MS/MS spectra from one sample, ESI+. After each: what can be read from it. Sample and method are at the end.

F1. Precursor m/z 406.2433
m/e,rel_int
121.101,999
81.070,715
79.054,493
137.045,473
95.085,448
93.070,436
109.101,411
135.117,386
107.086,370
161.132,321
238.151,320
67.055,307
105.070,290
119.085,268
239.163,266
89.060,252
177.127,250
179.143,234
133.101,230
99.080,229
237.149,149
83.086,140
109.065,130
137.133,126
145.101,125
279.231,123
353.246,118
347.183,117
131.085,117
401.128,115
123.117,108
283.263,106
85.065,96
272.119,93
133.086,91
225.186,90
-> Likely formula C19H32O8 ([M+NH4]+, ion C19H36NO8+). Confidence 0.80. Retention 290 s.
Assigned peaks: 67.055: C5H7+ | 79.054: C6H7+ | 81.070: C6H9+ | 83.086: C6H11+ | 85.065: C5H9O+ | 89.060: C4H9O2+ | 93.070: C7H9+ | 95.085: C7H11+ | 99.080: C6H11O+ | 105.070: C8H9+ | 107.086: C8H11+ | 109.065: C7H9O+ | 109.101: C8H13+ | 119.085: C9H11+ | 121.101: C9H13+ | 123.117: C9H15+ | 131.085: C10H11+ | 135.117: C10H15+ | 137.133: C10H17+ | 145.101: C11H13+ | 161.132: C12H17+ | 177.127: C12H17O+ | 179.143: C12H19O+ | 225.186: C14H25O2+

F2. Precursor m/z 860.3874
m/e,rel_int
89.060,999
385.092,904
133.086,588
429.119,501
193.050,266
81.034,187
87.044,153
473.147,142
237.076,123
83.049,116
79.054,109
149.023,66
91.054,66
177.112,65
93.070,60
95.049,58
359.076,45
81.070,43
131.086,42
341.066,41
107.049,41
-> Likely formula C40H58O19 ([M+NH4]+, ion C40H62NO19+). Confidence 0.79. Retention 288 s.
Assigned peaks: 79.054: C6H7+ | 81.034: C5H5O+ | 81.070: C6H9+ | 83.049: C5H7O+ | 87.044: C4H7O2+ | 89.060: C4H9O2+ | 91.054: C7H7+ | 93.070: C7H9+ | 95.049: C6H7O+ | 107.049: C7H7O+ | 131.086: C10H11+ | 149.023: C8H5O3+ | 177.112: C8H17O4+ | 193.050: C10H9O4+ | 237.076: C12H13O5+ | 341.066: C18H13O7+ | 359.076: C18H15O8+ | 385.092: C20H17O8+ | 429.119: C22H21O9+ | 473.147: C27H23NO7+•

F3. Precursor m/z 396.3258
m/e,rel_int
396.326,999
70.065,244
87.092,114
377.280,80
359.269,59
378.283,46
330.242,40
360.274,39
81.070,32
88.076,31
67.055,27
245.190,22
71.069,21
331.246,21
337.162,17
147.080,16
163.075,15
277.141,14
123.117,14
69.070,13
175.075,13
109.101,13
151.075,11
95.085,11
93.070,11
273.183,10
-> Tentative composition C27H42NO+. Retention 288 s.

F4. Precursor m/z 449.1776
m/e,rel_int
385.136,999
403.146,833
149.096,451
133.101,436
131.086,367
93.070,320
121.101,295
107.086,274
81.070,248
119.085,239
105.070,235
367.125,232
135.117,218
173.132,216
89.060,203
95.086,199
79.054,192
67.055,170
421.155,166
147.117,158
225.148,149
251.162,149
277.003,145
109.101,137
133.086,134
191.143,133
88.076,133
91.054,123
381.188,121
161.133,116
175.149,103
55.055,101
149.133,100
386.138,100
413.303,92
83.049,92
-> By mass alone: 161.133 C12H17+, 149.133 C11H17+, 149.096 C10H13O+, 147.117 C11H15+, 135.117 C10H15+, 131.086 C10H11+, 121.101 C9H13+, 119.085 C9H11+, 109.101 C8H13+, 107.086 C8H11+, 105.070 C8H9+, 95.086 C7H11+, 93.070 C7H9+, 91.054 C7H7+, 89.060 C4H9O2+, 88.076 C4H10NO+, 83.049 C5H7O+, 81.070 C6H9+, 79.054 C6H7+, 67.055 C5H7+, 55.055 C4H7+. Often a marker: 89.060 (polyethylene glycol unit); isomers are possible. Retention 291 s.

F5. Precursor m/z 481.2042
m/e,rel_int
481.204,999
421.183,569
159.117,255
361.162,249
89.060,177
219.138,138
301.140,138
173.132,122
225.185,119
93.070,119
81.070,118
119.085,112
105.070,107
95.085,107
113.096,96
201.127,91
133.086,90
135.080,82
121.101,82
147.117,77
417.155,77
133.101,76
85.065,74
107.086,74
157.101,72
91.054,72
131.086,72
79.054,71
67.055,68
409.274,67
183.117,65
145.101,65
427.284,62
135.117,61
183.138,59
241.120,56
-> Likely formula C22H34O10 ([M+Na]+, ion C22H34NaO10+). Confidence 0.82. Retention 291 s.
Assigned peaks: 67.055: C5H7+ | 79.054: C6H7+ | 81.070: C6H9+ | 85.065: C5H9O+ | 89.060: C4H9O2+ | 91.054: C7H7+ | 93.070: C7H9+ | 95.085: C7H11+ | 105.070: C8H9+ | 107.086: C8H11+ | 113.096: C7H13O+ | 119.085: C9H11+ | 121.101: C9H13+ | 131.086: C10H11+ | 135.080: C9H11O+ | 135.117: C10H15+ | 145.101: C11H13+ | 147.117: C11H15+ | 157.101: C12H13+ | 159.117: C12H15+ | 173.132: C13H17+ | 183.117: C14H15+ | 183.138: C11H19O2+ | 201.127: C14H17O+ | 219.138: C14H19O2+ | 225.185: C14H25O2+ | 241.120: C14H18NaO2+ | 301.140: C16H22NaO4+ | 361.162: C18H26NaO6+ | 421.183: C20H30NaO8+ loss of C2H4O2 | 481.204: C22H34NaO10+ precursor

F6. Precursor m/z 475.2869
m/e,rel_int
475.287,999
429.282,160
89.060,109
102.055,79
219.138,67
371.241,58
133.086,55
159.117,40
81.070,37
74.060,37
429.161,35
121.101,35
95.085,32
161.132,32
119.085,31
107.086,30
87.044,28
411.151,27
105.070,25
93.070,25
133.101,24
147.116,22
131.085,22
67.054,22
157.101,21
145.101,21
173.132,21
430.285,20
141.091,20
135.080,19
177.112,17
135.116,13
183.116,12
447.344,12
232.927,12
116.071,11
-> Tentative composition C28H43O4S+. This scan alone may not settle the call. Confidence 0.79. Retention 292 s.
Assigned peaks: 67.054: C5H7+ | 81.070: C6H9+ | 87.044: C4H7O2+ | 93.070: C7H9+ | 95.085: C7H11+ | 105.070: C8H9+ | 107.086: C8H11+ | 119.085: C9H11+ | 121.101: C9H13+ | 131.085: C10H11+ | 135.080: C9H11O+ | 135.116: C10H15+ | 141.091: C8H13O2+ | 145.101: C11H13+ | 147.116: C11H15+ | 157.101: C12H13+ | 159.117: C12H15+ | 161.132: C12H17+ | 173.132: C13H17+ | 183.116: C14H15+ | 219.138: C14H19O2+ | 371.241: C24H35OS+ | 429.282: C27H41O2S+ loss of CH2O2 | 475.287: C28H43O4S+ precursor

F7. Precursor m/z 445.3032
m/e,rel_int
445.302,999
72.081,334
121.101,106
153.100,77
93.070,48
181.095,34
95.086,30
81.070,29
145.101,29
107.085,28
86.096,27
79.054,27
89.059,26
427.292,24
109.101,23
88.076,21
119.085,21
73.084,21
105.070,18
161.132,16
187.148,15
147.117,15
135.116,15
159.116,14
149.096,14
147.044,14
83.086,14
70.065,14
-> Tentative composition C24H42N2NaO4+. This scan alone may not settle the call. Confidence 0.71. Retention 293 s.
Assigned peaks: 70.065: C4H8N+ | 72.081: C4H10N+ | 79.054: C6H7+ | 81.070: C6H9+ | 83.086: C6H11+ | 86.096: C5H12N+ | 88.076: C4H10NO+ | 93.070: C7H9+ | 95.086: C7H11+ | 105.070: C8H9+ | 107.085: C8H11+ | 109.101: C8H13+ | 119.085: C9H11+ | 121.101: C9H13+ | 135.116: C10H15+ | 145.101: C11H13+ | 147.044: C9H7O2+ | 147.117: C11H15+ | 149.096: C10H13O+ | 153.100: C6H14N2NaO+ | 159.116: C12H15+ | 161.132: C12H17+ | 181.095: C7H14N2NaO2+ | 187.148: C14H19+ | 427.292: C24H40N2NaO3+ loss of H2O | 445.302: C24H42N2NaO4+ precursor

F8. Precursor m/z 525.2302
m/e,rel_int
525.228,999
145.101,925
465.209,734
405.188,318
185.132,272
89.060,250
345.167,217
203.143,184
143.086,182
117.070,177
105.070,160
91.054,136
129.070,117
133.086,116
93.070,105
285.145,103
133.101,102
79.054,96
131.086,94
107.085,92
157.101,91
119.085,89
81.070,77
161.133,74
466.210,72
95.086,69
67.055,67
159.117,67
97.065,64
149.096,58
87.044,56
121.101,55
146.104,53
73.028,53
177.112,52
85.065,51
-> Likely formula C24H38O11 ([M+Na]+, ion C24H38NaO11+). Confidence 0.78. Retention 287 s.
Assigned peaks: 67.055: C5H7+ | 73.028: C3H5O2+ | 79.054: C6H7+ | 81.070: C6H9+ | 85.065: C5H9O+ | 87.044: C4H7O2+ | 89.060: C4H9O2+ | 91.054: C7H7+ | 93.070: C7H9+ | 95.086: C7H11+ | 97.065: C6H9O+ | 105.070: C8H9+ | 107.085: C8H11+ | 117.070: C9H9+ | 119.085: C9H11+ | 121.101: C9H13+ | 129.070: C10H9+ | 131.086: C10H11+ | 143.086: C11H11+ | 145.101: C11H13+ | 149.096: C10H13O+ | 157.101: C12H13+ | 159.117: C12H15+ | 161.133: C12H17+ | 177.112: C8H17O4+ | 185.132: C14H17+ | 203.143: C14H19O+ | 345.167: C18H26NaO5+ | 405.188: C20H30NaO7+ | 465.209: C22H34NaO9+ loss of C2H4O2 | 525.228: C24H38NaO11+ precursor

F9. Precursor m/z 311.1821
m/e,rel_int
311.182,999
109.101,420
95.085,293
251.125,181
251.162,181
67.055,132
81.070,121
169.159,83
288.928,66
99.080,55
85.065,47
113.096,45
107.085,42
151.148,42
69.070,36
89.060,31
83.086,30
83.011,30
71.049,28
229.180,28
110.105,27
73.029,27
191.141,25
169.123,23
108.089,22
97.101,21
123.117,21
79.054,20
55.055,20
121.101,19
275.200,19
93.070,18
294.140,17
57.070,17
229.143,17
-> Likely formula C15H28O5 ([M+Na]+, ion C15H28NaO5+). This scan alone may not settle the call. Confidence 0.73. Retention 288 s.
Assigned peaks: 55.055: C4H7+ | 57.070: C4H9+ | 67.055: C5H7+ | 69.070: C5H9+ | 71.049: C4H7O+ | 73.029: C3H5O2+ | 79.054: C6H7+ | 81.070: C6H9+ | 83.011: C2H4NaO2+ | 83.086: C6H11+ | 85.065: C5H9O+ | 89.060: C4H9O2+ | 93.070: C7H9+ | 95.085: C7H11+ | 97.101: C7H13+ | 99.080: C6H11O+ | 107.085: C8H11+ | 109.101: C8H13+ | 113.096: C7H13O+ | 121.101: C9H13+ | 123.117: C9H15+ | 151.148: C11H19+ | 169.123: C10H17O2+ | 169.159: C11H21O+ | 191.141: C11H20NaO+ | 229.143: C12H21O4+ loss of C3H7NaO | 229.180: C13H25O3+ loss of C2H3NaO2 | 251.125: C12H20NaO4+ loss of C3H8O | 251.162: C13H24NaO3+ loss of C2H4O2 | 311.182: C15H28NaO5+ precursor

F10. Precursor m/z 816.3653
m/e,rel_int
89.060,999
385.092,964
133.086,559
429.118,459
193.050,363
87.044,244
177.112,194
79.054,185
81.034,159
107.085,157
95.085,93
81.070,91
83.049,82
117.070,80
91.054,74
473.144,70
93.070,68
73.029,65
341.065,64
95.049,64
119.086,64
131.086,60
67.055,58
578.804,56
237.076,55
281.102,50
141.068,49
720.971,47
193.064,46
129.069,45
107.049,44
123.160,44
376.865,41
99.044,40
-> Likely formula C38H54O18 ([M+NH4]+, ion C38H58NO18+). Confidence 0.76. Retention 287 s.
Assigned peaks: 67.055: C5H7+ | 73.029: C3H5O2+ | 79.054: C6H7+ | 81.034: C5H5O+ | 81.070: C6H9+ | 83.049: C5H7O+ | 87.044: C4H7O2+ | 89.060: C4H9O2+ | 91.054: C7H7+ | 93.070: C7H9+ | 95.049: C6H7O+ | 95.085: C7H11+ | 99.044: C5H7O2+ | 107.049: C7H7O+ | 107.085: C8H11+ | 117.070: C9H9+ | 119.086: C9H11+ | 129.069: C10H9+ | 131.086: C10H11+ | 177.112: C8H17O4+ | 193.050: C10H9O4+ | 193.064: C14H9O+ | 237.076: C12H13O5+ | 281.102: C14H17O6+ | 341.065: C18H13O7+ | 385.092: C20H17O8+ | 429.118: C22H21O9+

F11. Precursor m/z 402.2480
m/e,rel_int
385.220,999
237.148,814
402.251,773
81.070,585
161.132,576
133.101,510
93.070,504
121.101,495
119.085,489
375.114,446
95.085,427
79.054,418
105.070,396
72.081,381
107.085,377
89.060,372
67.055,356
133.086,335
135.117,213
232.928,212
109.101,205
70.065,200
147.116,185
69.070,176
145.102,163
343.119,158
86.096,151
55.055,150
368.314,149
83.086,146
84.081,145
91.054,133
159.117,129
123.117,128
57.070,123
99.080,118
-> Tentative composition C20H36NO7+. This scan alone may not settle the call. Confidence 0.68. Retention 290 s.
Assigned peaks: 55.055: C4H7+ | 57.070: C4H9+ | 67.055: C5H7+ | 69.070: C5H9+ | 79.054: C6H7+ | 81.070: C6H9+ | 83.086: C6H11+ | 89.060: C4H9O2+ | 91.054: C7H7+ | 93.070: C7H9+ | 95.085: C7H11+ | 99.080: C6H11O+ | 105.070: C8H9+ | 107.085: C8H11+ | 109.101: C8H13+ | 119.085: C9H11+ | 121.101: C9H13+ | 123.117: C9H15+ | 135.117: C10H15+ | 145.102: C11H13+ | 147.116: C11H15+ | 159.117: C12H15+ | 161.132: C12H17+ | 237.148: C14H21O3+ | 402.251: C20H36NO7+ precursor

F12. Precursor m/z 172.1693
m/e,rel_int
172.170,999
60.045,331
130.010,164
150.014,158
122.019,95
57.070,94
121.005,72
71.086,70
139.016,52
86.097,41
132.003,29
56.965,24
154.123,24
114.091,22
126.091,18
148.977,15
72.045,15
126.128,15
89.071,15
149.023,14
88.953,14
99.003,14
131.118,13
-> Likely formula C10H21NO ([M+H]+, ion C10H22NO+). Retention 293 s.

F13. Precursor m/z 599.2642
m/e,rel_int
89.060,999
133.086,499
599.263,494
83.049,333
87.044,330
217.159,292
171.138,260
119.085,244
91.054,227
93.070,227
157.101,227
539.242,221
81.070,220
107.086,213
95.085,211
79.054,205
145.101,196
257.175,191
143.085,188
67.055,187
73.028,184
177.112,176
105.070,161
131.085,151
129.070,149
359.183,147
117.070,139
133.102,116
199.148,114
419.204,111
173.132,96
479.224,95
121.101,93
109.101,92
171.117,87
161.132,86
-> Formula candidates: C36H39O8+ 0.53. Top candidate: [M+H]+ of C36H38O8. Under C36H39O8+: fragments: 539.242 C34H35O6+, 257.175 C14H25O4+, 217.159 C15H21O+, 199.148 C15H19+, 173.132 C13H17+, 171.138 C10H19O2+, 171.117 C13H15+, 161.132 C12H17+, 157.101 C12H13+, 145.101 C11H13+, 143.085 C11H11+, 131.085 C10H11+, 129.070 C10H9+, 121.101 C9H13+, 119.085 C9H11+, 117.070 C9H9+, 109.101 C8H13+, 107.086 C8H11+, 105.070 C8H9+, 95.085 C7H11+, 93.070 C7H9+, 91.054 C7H7+, 87.044 C4H7O2+, 83.049 C5H7O+, 81.070 C6H9+, 79.054 C6H7+, 73.028 C3H5O2+, 67.055 C5H7+. Precursor loses C2H4O2 to 539.242. Retention 292 s.

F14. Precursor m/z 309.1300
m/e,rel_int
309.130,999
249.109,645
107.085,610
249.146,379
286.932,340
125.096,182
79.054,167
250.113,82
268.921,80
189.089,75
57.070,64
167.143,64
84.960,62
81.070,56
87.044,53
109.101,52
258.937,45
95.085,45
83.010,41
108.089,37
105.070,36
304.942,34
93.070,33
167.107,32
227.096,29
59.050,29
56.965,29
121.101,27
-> Tentative composition C14H22NaO6+. Another ion of the same compound would help confirm this. Confidence 0.55. Retention 289 s.
Assigned peaks: 57.070: C4H9+ | 59.050: C3H7O+ | 79.054: C6H7+ | 81.070: C6H9+ | 83.010: C2H4NaO2+ | 87.044: C4H7O2+ | 93.070: C7H9+ | 95.085: C7H11+ | 105.070: C8H9+ | 107.085: C8H11+ | 109.101: C8H13+ | 121.101: C9H13+ | 125.096: C8H13O+ | 167.107: C10H15O2+ | 167.143: C11H19O+ | 189.089: C10H14NaO2+ | 249.109: C12H18NaO4+ loss of C2H4O2 | 309.130: C14H22NaO6+ precursor

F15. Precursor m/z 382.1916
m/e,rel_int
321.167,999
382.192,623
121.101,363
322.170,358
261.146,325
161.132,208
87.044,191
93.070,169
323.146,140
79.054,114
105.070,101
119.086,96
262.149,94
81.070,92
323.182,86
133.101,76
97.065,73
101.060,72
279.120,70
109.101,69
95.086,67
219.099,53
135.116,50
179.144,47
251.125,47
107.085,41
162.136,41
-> Likely formula C18H30O7 ([M+Na]+, ion C18H30NaO7+). The selected precursor is its M+1 isotope peak. Confidence 0.91. Retention 287 s.

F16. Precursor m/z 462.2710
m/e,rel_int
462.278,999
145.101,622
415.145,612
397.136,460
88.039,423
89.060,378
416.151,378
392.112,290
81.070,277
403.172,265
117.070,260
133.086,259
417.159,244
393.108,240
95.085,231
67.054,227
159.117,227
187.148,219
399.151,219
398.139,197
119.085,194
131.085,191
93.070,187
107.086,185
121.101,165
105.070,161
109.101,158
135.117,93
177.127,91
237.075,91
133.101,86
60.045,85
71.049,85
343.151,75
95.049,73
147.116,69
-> By mass alone: 159.117 C12H15+, 145.101 C11H13+, 135.117 C10H15+, 131.085 C10H11+, 121.101 C9H13+, 119.085 C9H11+, 117.070 C9H9+, 109.101 C8H13+, 107.086 C8H11+, 105.070 C8H9+, 95.085 C7H11+, 95.049 C6H7O+, 93.070 C7H9+, 89.060 C4H9O2+, 88.039 C3H6NO2+, 81.070 C6H9+, 71.049 C4H7O+, 67.054 C5H7+, 60.045 C2H6NO+. Often a marker: 89.060 (polyethylene glycol unit); isomers are possible. Retention 288 s.

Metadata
Organism or sample type: Homo sapiens
MS platform: Q Exactive
Study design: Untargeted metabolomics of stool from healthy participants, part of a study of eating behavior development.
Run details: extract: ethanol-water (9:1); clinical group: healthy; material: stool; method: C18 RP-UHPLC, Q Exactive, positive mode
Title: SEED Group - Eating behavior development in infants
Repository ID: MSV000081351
